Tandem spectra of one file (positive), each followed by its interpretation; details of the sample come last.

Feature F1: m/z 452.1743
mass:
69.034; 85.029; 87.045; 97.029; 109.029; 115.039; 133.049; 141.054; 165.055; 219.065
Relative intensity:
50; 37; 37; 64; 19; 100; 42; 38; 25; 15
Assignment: [M+NH4]+ of C18H26O12; a weak lead is COc1cc(OC2OC(COC3OCC(O)(CO)C3O)C(O)C(O)C2O)ccc1O or something close to it. RT 0.5 min.
Chance of each structure for C18H26O12 [M+NH4]+: COc1cc(OC2OC(COC3OCC(O)(CO)C3O)C(O)C(O)C2O)ccc1O 32%; COc1cc(OC2OC(CO)C(O)C(O)C2OC2OCC(O)(CO)C2O)ccc1O 5%; none of these 63%
Peak assignments: 69.034 C4H5O+; 85.029 C4H5O2+; 87.045 C4H7O2+; 97.029 C5H5O2+; 109.029 C6H5O2+; 115.039 C5H7O3+; 133.049 C5H9O4+; 141.054 C7H9O3+; 165.055 C9H9O3+; 219.065 C12H11O4+

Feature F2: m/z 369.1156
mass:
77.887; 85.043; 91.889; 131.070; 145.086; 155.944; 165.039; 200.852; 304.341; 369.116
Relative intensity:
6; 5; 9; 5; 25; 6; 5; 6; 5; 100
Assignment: Ion formula probably C15H22NaO9+. May be an in-source fragment. RT 2.1 min.

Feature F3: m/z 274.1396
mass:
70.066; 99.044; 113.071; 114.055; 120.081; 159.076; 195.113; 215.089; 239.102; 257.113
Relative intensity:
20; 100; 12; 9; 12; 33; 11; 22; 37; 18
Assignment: C11H20N3O5+; most likely C11H19N3O5 as [M+H]+. No structure assigned. Class: Carboxylic acids and derivatives. RT 0.4 min.
Chance of each structure for C11H19N3O5 [M+H]+: CC(=O)CCC(=O)NC(CCCNC(N)=O)C(=O)O (in silico) 20%; none of these 80%
Peak assignments: 70.066 C4H8N+; 99.044 C5H7O2+; 113.071 C5H9N2O+; 114.055 C5H8NO2+; 120.081 C8H10N+; 159.076 C6H11N2O3+; 195.113 C10H15N2O2+; 239.102 C11H15N2O4+; 257.113 C11H17N2O5+

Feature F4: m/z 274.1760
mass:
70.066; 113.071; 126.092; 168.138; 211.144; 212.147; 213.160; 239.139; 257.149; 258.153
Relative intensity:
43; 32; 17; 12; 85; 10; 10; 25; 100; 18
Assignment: C12H24N3O4+; most likely C12H23N3O4 as [M+H]+. No structure assigned. Class: Carboxylic acids and derivatives. RT 0.7 min.
Chance of each structure for C12H23N3O4 [M+H]+: Citrulline-C6:0, CCCCCC(=O)NC(CCCNC(N)=O)C(=O)O (in silico) 17%; none of these 83%
Peak assignments: 70.066 C4H8N+; 113.071 C5H9N2O+; 126.092 C7H12NO+; 168.138 C10H18NO+; 211.144 C11H19N2O2+; 213.160 C11H21N2O2+; 239.139 C12H19N2O3+; 257.149 C12H21N2O4+

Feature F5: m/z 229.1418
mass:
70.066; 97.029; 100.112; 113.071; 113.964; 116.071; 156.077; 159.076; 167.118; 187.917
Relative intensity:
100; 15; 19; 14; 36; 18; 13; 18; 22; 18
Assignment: By mass alone: 159.076 C6H11N2O3+, 156.077 C6H10N3O2+, 100.112 C6H14N+, 97.029 C5H5O2+. RT 0.5 min.

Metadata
Organism or sample type: Homo sapiens
Instrument: Q Exactive
Study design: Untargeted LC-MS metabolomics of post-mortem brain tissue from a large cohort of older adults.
Material: brain tissue
Title: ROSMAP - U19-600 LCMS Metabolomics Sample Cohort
